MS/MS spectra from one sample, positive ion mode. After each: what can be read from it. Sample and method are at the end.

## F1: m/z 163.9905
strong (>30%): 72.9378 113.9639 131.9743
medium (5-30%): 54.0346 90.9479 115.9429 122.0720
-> Likely inorganic or metal-containing ion. (p = 0.80). It comes off at 10.8 min.

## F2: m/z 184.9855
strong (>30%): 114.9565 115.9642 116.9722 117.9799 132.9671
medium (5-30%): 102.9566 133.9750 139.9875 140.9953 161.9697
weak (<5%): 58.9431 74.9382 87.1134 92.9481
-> Likely inorganic or metal-containing ion. (p = 0.80). It comes off at 11.3 min.

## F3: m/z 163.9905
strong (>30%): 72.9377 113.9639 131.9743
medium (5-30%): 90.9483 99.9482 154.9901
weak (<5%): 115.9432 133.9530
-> Likely inorganic or metal-containing ion. (p = 0.80). It comes off at 10.5 min.

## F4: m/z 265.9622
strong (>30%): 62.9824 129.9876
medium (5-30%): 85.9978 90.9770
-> Likely inorganic or metal-containing ion. (p = 0.80). It comes off at 12.1 min.

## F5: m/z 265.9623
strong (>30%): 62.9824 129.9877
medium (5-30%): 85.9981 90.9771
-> Likely inorganic or metal-containing ion. (p = 0.80). It comes off at 12.2 min.

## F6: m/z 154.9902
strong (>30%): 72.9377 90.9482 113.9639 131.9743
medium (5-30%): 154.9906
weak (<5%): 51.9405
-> Likely inorganic or metal-containing ion. (p = 0.80). It comes off at 10.6 min.

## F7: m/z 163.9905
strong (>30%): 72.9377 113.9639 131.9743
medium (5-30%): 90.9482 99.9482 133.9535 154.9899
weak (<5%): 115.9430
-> Likely inorganic or metal-containing ion. (p = 0.80). It comes off at 10.6 min.

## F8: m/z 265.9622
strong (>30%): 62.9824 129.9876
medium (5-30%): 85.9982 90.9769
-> Likely inorganic or metal-containing ion. (p = 0.80). It comes off at 11.8 min.

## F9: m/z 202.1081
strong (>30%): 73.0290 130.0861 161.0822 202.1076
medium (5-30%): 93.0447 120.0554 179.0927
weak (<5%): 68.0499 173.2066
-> Formula: undetermined. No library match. It comes off at 11.3 min.

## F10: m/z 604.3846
strong (>30%): 177.1275 [C12H17O+] 207.1018 [C12H15O3+]
medium (5-30%): 87.0444 [C4H7O2+] 121.0648 [C8H9O+] 163.0753 [C10H11O2+] 218.1820 218.2076 219.1373 263.1640 [C16H23O3+]
-> [M+NH4]+ of C34H50O8, probably Cc1cc(CCC(=O)OCCOCCOCCOC(=O)CCc2cc(C)c(O)c(C(C)(C)C)c2)cc(C(C)(C)C)c1O. Likely class: Benzene and substituted derivatives. (p = 0.83). It comes off at 10.5 min.
Candidates for C34H50O8 [M+NH4]+, with the chance of each: Cc1cc(CCC(=O)OCCOCCOCCOC(=O)CCc2cc(C)c(O)c(C(C)(C)C)c2)cc(C(C)(C)C)c1O 83% | none of these 17%

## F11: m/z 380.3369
strong (>30%): 89.0602 133.0860 195.1228 [C8H19O5+]
medium (5-30%): 107.0704 [C4H11O3+] 151.0964 [C6H15O4+] 177.1118 217.7466
weak (<5%): 57.0706 [C4H9+]
-> [M+NH4]+ of C20H42O5; a weak lead is 3,6,9,12-Tetraoxatetracosan-1-ol, CCCCCCCCCCCCOCCOCCOCCOCCO or something close to it. Likely class: Organooxygen compounds. (p = 0.69). It comes off at 10.4 min.
Candidates for C20H42O5 [M+NH4]+, with the chance of each: 3,6,9,12-Tetraoxatetracosan-1-ol, CCCCCCCCCCCCOCCOCCOCCOCCO 69% | 2-[2-[2-(2-dodecan-2-yloxyethoxy)ethoxy]ethoxy]ethanol, CCCCCCCCCCC(C)OCCOCCOCCOCCO 9% | 2-[2-[2-(2-dodecan-3-yloxyethoxy)ethoxy]ethoxy]ethanol, CCCCCCCCCC(CC)OCCOCCOCCOCCO 6% | none of these 16%

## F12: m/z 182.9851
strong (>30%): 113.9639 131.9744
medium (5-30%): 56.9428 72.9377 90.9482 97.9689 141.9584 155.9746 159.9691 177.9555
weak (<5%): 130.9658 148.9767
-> Likely inorganic or metal-containing ion. (p = 0.80). It comes off at 10.7 min.

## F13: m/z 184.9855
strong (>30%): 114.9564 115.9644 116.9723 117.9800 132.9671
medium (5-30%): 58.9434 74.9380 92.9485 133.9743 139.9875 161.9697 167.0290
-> Likely inorganic or metal-containing ion. (p = 0.80). It comes off at 11.6 min.

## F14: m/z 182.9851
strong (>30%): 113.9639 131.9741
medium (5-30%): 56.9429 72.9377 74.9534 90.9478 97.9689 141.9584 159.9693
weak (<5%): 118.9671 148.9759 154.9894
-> Likely inorganic or metal-containing ion. (p = 0.80). It comes off at 11.1 min.

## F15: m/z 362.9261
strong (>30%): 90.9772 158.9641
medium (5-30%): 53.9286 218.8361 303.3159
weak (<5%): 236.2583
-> Likely inorganic or metal-containing ion. (p = 0.65). It comes off at 12.1 min.

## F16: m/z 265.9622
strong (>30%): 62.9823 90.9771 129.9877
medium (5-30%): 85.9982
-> Likely inorganic or metal-containing ion. (p = 0.80). It comes off at 12.0 min.

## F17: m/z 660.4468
strong (>30%): 74.0970 [C4H12N+]
medium (5-30%): 57.0706 [C4H9+] 165.7911 201.1197 224.2862 515.8058
-> Ion formula probably C38H62NO8+. (p = 0.71). It comes off at 10.7 min.

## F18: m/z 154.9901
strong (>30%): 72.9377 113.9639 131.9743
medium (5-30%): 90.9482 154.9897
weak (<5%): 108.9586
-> Likely inorganic or metal-containing ion. (p = 0.80). It comes off at 10.7 min.

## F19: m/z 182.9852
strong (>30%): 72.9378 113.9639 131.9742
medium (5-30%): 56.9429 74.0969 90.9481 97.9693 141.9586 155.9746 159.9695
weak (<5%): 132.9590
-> Likely inorganic or metal-containing ion. (p = 0.80). It comes off at 10.8 min.

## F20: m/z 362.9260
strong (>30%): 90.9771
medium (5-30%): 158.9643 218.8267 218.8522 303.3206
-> Likely inorganic or metal-containing ion. (p = 0.65). It comes off at 12.2 min.

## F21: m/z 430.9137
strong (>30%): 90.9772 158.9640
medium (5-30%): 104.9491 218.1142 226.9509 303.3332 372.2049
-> Likely salt cluster ion: C6H6O12Na7+. (p = 0.84). It comes off at 12.1 min.

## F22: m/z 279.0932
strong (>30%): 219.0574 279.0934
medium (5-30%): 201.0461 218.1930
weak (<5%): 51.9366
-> Ion formula probably C18H16OP+. It comes off at 10.7 min.

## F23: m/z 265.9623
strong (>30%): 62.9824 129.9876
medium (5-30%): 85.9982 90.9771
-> Likely inorganic or metal-containing ion. (p = 0.80). It comes off at 12.2 min.

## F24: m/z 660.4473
strong (>30%): 74.0970 [C4H12N+]
medium (5-30%): 57.0707 [C4H9+]
-> Ion formula probably C38H62NO8+. (p = 0.68). It comes off at 10.4 min.

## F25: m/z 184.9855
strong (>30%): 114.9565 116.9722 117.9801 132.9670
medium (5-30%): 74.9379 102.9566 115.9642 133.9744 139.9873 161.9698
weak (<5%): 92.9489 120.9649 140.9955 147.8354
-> Likely inorganic or metal-containing ion. (p = 0.80). It comes off at 11.5 min.

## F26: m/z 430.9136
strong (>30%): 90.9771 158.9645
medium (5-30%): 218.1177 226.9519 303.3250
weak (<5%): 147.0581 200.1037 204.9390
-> Likely salt cluster ion: C6H6O12Na7+. (p = 0.84). It comes off at 12.2 min.

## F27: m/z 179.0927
strong (>30%): 137.0822 [C6H9N4+ (loss of C2H2O)]
medium (5-30%): 56.0138 [C2H2NO+] 95.0605 [C5H7N2+ (loss of C3H4N2O)] 96.0557 [C4H6N3+ (loss of C4H5NO)] 97.0401 [C4H5N2O+ (loss of C4H6N2)] 120.0553 [C6H6N3+ (loss of C2H5NO)] 155.9745 161.0728 179.0928 [C8H11N4O+ precursor]
-> Ion formula probably C8H11N4O+. (p = 0.80). It comes off at 11.2 min.

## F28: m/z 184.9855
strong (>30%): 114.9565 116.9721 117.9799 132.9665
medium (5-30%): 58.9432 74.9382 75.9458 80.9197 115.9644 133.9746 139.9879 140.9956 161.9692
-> Likely inorganic or metal-containing ion. (p = 0.80). It comes off at 11.2 min.

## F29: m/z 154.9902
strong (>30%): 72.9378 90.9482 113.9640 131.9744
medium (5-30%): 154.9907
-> Likely inorganic or metal-containing ion. (p = 0.80). It comes off at 10.4 min.

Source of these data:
Mass spectrometer: Q Exactive HF
Preparation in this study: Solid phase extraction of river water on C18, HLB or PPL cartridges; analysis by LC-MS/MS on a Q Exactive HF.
Run type: pooled QC
Study: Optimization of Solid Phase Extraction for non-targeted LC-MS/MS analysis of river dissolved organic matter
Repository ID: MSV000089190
